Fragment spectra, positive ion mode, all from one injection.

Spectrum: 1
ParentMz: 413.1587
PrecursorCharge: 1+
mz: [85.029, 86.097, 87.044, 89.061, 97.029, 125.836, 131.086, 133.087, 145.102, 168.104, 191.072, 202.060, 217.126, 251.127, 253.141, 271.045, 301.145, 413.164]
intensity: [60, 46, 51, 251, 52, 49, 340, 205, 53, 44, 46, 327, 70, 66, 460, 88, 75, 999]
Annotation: Fragments with one fitting formula: 131.086 C10H11+, 97.029 C5H5O2+, 89.061 C4H9O2+, 87.044 C4H7O2+, 86.097 C5H12N+, 85.029 C4H5O2+. Often a marker: 89.061 (polyethylene glycol unit); isomers are possible. No confident formula. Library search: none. Retention 3.1 min.

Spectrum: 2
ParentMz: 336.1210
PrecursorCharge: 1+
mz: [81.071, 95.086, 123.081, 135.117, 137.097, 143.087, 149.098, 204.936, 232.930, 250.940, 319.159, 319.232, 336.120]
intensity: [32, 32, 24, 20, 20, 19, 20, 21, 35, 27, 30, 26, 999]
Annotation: Ion formula C18H19NNaO4+; adduct and structure open. Another ion of the same compound would help confirm this. Retention 3.1 min.

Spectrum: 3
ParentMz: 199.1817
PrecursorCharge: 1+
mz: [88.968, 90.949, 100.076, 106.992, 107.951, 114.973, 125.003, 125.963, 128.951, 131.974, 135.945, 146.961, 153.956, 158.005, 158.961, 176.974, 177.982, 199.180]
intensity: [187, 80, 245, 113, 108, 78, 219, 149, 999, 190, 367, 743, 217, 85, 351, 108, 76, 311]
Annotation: Tentative composition C11H23N2O+. This spectrum alone may not be enough to confirm it. Much of the strong signal is not assigned to this ion. Retention 3.2 min.

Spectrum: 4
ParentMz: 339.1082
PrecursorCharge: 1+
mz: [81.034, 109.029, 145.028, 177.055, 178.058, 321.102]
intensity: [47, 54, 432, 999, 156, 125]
ion: ["C5H5O+", "C6H5O2+", "C9H5O2+", "C10H9O3+", null, null]
Annotation: Tentatively HY-N2723, COc1cc(C=CC(=O)OCC2OC(O)C(O)C(O)C2O)ccc1O or a related isomer (C16H20O9, [M+H-H2O]+). Retention 3.2 min.
Ranked candidates for C16H20O9 [M+H-H2O]+: HY-N2723, COc1cc(C=CC(=O)OCC2OC(O)C(O)C(O)C2O)ccc1O: 0.19 | Feruloyl Hexoside, COc1cc(C=CC(=O)OC2OC(CO)C(O)C(O)C2O)ccc1O: 0.14 | none of these: 0.67

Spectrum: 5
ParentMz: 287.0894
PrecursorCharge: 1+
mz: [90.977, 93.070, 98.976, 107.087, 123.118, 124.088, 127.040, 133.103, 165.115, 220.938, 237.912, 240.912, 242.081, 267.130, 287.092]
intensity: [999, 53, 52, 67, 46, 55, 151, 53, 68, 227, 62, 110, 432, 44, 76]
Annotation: Tentative composition C14H16NaO5+. Another ion of the same compound would help confirm this. Much of the strong signal is not assigned to this ion. Retention 3.1 min.

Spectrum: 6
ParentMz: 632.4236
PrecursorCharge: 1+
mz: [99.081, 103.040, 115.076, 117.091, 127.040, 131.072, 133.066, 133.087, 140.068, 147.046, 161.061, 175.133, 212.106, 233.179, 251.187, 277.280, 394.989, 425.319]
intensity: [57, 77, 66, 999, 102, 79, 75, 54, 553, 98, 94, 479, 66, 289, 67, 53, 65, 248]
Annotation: Fragments with one fitting formula: 115.076 C6H11O2+, 103.040 C4H7O3+, 99.081 C6H11O+. No confident formula. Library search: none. Retention 3.1 min.

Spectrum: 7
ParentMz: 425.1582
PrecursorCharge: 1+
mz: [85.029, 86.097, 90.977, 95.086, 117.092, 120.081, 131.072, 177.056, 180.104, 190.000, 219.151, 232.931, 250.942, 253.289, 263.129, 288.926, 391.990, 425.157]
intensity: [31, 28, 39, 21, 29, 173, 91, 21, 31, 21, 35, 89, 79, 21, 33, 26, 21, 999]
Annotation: Fragments with one fitting formula: 120.081 C8H10N+, 117.092 C6H13O2+, 95.086 C7H11+, 86.097 C5H12N+, 85.029 C4H5O2+. Often a marker: 120.081 (phenylalanine immonium), 86.097 (leucine or isoleucine immonium); isomers are possible. No confident formula. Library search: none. Retention 3.3 min.

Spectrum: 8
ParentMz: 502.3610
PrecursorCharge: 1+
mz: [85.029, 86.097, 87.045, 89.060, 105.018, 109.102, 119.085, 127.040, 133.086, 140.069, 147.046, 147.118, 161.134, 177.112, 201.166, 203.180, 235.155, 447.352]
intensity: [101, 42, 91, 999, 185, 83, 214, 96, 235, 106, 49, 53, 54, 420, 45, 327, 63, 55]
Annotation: Fragments with one fitting formula: 147.118 C11H15+, 133.086 C6H13O3+, 119.085 C9H11+, 109.102 C8H13+, 105.018 C3H5O4+, 89.060 C4H9O2+, 87.045 C4H7O2+, 85.029 C4H5O2+. Often a marker: 133.086 (polyethylene glycol unit), 89.060 (polyethylene glycol unit); isomers are possible. No confident formula. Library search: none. Retention 3.2 min.

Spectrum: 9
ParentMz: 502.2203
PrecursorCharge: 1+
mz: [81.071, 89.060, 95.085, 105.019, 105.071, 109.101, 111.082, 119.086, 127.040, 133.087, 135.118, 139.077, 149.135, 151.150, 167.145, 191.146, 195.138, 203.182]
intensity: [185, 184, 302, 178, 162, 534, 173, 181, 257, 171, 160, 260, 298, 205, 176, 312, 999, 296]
ion: ["C6H9+", null, "C7H11+", "C3H5O4+", "C8H9+", "C8H13+", null, "C9H11+", null, null, null, null, null, null, null, null, "C12H19O2+", null]
Annotation: Tentative composition C28H33NNaO6+. Retention 3.2 min.

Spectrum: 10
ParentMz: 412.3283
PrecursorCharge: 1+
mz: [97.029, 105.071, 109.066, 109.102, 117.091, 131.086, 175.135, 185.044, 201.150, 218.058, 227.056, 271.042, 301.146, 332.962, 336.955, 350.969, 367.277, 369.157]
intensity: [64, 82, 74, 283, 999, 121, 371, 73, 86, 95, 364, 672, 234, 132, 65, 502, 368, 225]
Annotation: Ion formula C20H46NO7+; adduct and structure open. A better scan would help confirm this. Much of the strong signal is not assigned to this ion. Retention 3.2 min.

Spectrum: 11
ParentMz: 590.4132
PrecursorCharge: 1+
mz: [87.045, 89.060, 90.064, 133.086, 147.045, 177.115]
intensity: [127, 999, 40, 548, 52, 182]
ion: ["C4H7O2+", "C4H9O2+", null, "C6H13O3+", "C9H7O2+", "C11H15NO+•"]
Annotation: Ion C27H60NO12+, likely [M+NH4]+ of C27H56O12; structure open. Likely class: Organooxygen compounds. Retention 3.3 min.
Ranked candidates for C27H56O12 [M+NH4]+: CC(CO)OCC(C)OCC(C)OCC(C)OCC(C)OCCOCCOCCOCCOCCOCCO (in silico): 0.13 | CCC(C)COCCOCCOCCOCCOCCOCCOCCOCCOCCOCCOCCO: 0.07 | CCCCCOCCOCCOCCOCCOCCOCCOCCOCCOCCOCCOCCO: 0.03 | none of these: 0.77

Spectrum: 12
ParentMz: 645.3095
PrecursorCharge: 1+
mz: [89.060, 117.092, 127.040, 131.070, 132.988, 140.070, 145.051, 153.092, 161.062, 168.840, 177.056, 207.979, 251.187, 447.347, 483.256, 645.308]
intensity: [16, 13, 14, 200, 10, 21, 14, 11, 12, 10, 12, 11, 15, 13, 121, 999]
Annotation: Losses from the precursor: C6H10O5 to 483.256. Fragments with one fitting formula: 153.092 C9H13O2+, 127.040 C6H7O3+, 89.060 C4H9O2+. No confident formula. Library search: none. Retention 3.1 min.

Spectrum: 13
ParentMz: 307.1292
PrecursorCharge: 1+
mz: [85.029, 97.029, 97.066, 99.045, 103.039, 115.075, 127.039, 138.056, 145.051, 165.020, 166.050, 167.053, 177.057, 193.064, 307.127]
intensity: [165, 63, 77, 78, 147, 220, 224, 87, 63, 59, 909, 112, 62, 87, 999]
ion: ["C4H5O2+", "C5H5O2+", "C6H9O+", null, "C4H7O3+", "C6H11O2+", "C6H7O3+", null, null, null, "C8H8NO3+", null, null, null, "C15H19N2O5+ precursor"]
Annotation: Tentative composition C15H19N2O5+. Retention 3.3 min.

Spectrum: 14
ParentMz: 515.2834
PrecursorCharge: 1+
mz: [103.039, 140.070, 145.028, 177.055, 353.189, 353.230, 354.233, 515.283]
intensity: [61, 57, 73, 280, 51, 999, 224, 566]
ion: ["C4H7O3+", null, "C9H5O2+", "C10H9O3+", null, "C18H34NaO5+", null, "C24H44NaO10+ precursor"]
Annotation: Tentative composition C24H44NaO10+. A better scan would help confirm this. Retention 3.3 min.

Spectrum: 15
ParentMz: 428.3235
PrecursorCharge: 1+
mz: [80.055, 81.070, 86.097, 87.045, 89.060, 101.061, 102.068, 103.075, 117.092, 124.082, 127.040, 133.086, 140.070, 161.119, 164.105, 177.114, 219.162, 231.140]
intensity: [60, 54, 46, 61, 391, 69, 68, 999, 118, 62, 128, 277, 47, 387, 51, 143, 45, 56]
ion: [null, "C6H9+", null, "C4H7O2+", "C4H9O2+", "C5H9O2+", null, "C5H11O2+", "C6H13O2+", null, null, "C6H13O3+", null, "C11H15N+•", null, "C11H15NO+•", null, null]
Annotation: Tentative composition C20H46NO8+. This spectrum alone may not be enough to confirm it. Retention 3.3 min.

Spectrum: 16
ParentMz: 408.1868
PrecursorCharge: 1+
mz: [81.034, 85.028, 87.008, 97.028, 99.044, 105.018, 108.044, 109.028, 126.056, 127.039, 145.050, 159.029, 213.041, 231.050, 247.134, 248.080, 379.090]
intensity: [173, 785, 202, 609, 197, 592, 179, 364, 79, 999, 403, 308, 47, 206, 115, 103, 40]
ion: ["C5H5O+", "C4H5O2+", "C3H3O3+", "C5H5O2+", "C5H7O2+", "C3H5O4+", null, "C6H5O2+", null, "C6H7O3+", "C6H9O4+", "C6H7O5+", null, "C9H11O7+", "C15H19O3+", null, null]
Annotation: Ion C17H30NO10+, likely [M+NH4]+ of C17H26O10; structure open. Retention 3.2 min.

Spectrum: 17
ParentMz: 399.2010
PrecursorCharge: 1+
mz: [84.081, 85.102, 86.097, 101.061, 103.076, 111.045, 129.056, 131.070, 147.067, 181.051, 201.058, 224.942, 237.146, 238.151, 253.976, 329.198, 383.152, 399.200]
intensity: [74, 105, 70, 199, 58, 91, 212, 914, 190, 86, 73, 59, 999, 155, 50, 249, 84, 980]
ion: [null, "C6H13+", null, null, "C5H11O2+", "C6H7O2+", null, "C6H11O3+", null, null, null, null, "C12H22NaO3+", null, null, null, null, "C18H32NaO8+ precursor"]
Annotation: Tentative composition C18H32NaO8+. Retention 3.3 min.

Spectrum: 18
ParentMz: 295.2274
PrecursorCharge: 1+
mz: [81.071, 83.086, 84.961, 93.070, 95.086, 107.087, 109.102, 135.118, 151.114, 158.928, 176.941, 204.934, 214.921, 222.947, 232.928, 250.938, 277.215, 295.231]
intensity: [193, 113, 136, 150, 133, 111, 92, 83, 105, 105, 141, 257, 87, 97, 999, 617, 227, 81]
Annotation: Tentative composition C18H31O3+. Much of the strong signal is not assigned to this ion. Retention 3.3 min.

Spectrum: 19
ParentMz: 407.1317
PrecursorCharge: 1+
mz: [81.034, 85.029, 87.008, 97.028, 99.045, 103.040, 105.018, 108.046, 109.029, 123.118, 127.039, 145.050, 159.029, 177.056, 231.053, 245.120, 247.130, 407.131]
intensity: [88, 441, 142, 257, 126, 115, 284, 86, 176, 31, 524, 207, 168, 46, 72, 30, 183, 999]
ion: ["C5H5O+", "C4H5O2+", "C3H3O3+", "C5H5O2+", "C5H7O2+", null, "C3H5O4+", null, "C6H5O2+", null, "C6H7O3+", "C6H9O4+", "C6H7O5+", null, null, null, null, "C20H23O9+ precursor"]
Annotation: Ion C20H23O9+, likely [M+H]+ of C20H22O9; structure open. A better scan would help confirm this. Retention 3.2 min.

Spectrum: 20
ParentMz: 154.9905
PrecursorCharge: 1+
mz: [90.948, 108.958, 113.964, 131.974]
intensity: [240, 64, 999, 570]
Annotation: Likely inorganic or metal-containing ion. Retention 3.1 min.

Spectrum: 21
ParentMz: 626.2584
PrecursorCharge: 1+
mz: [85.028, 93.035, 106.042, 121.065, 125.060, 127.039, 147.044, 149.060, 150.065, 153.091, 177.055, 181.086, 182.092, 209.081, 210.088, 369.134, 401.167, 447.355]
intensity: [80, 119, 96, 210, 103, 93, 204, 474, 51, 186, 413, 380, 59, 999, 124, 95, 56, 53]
ion: ["C4H5O2+", null, null, "C8H9O+", "C7H9O2+", "C6H7O3+", "C9H7O2+", "C9H9O2+", null, "C9H13O2+", "C10H9O3+", "C10H13O3+", null, "C11H13O4+", "C11H14O4+•", "C21H21O6+", null, null]
Annotation: Tentative composition C33H40NO11+. Retention 3.2 min.

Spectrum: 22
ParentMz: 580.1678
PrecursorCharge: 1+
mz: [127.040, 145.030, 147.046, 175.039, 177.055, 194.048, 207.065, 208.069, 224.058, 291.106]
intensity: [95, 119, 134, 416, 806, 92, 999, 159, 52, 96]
ion: [null, null, null, "C10H7O3+", "C10H9O3+", null, "C11H11O4+", null, null, "C12H19O8+"]
Annotation: Tentative composition C26H30NO14+. Likely class: Cinnamic acids and derivatives. A better scan would help confirm this. Retention 3.2 min.

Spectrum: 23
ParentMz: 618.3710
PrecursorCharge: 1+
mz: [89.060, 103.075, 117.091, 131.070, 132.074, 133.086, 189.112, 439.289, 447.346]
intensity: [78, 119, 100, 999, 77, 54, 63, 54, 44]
ion: ["C4H9O2+", "C5H11O2+", "C6H13O2+", "C6H11O3+", null, "C6H13O3+", "C9H17O4+", "C21H43O9+", null]
Annotation: Tentative composition C27H56NO14+. Retention 3.1 min.

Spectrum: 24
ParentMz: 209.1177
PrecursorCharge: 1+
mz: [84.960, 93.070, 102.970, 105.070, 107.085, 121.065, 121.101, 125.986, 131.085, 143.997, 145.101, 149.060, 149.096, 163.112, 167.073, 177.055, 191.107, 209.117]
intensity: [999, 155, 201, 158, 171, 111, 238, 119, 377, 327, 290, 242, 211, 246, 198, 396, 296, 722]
ion: [null, "C7H9+", null, "C8H9+", "C8H11+", "C8H9O+ (C4H8O2 lost)", "C9H13+ (C3H4O3 lost)", null, "C10H11+ (C2H6O3 lost)", null, "C11H13+ (CH2O2 + H2O lost)", "C9H9O2+ (C3H8O lost)", "C10H13O+ (C2H4O2 lost)", "C11H15O+ (CH2O2 lost)", null, null, "C12H15O2+ (H2O lost)", "C12H17O3+ precursor"]
Annotation: Ion formula C12H17O3+; adduct and structure open. Retention 3.2 min.

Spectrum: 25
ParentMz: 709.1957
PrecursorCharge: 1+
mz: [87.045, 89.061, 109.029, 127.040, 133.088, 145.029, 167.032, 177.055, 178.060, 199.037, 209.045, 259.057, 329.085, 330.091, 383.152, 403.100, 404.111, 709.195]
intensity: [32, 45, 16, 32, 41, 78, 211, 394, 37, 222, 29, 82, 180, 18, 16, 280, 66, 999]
ion: ["C4H7O2+", "C4H9O2+", "C6H5O2+", null, null, "C9H5O2+", "C6H8NaO4+", "C10H9O3+", null, "C10H8NaO3+", "C10H9O5+", "C12H12NaO5+", "C12H18NaO9+", null, "C13H28NaO11+", null, "C20H20O9+•", "C30H38NaO18+ precursor"]
Annotation: Tentatively COc1cc(C=CC(=O)OC2C(O)C(CO)OC2(COC(C)=O)OC2OC(COC(C)=O)C(O)C(OC(C)=O)C2OC(C)=O)ccc1O or a related isomer (C30H38O18, [M+Na]+). Retention 3.2 min.

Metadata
Species: Zea mays with Bacillus subtilis
Instrument: Q-Exactive
Study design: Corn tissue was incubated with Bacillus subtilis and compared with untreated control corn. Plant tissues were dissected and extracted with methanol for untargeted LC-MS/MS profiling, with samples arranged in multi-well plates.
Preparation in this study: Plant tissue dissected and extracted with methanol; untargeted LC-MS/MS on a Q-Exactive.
Sample metadata: material: corn plant tissue; extract: methanol; treatment: Bacillus subtilis inoculation
Data set: Corn-Bacillus Interaction V
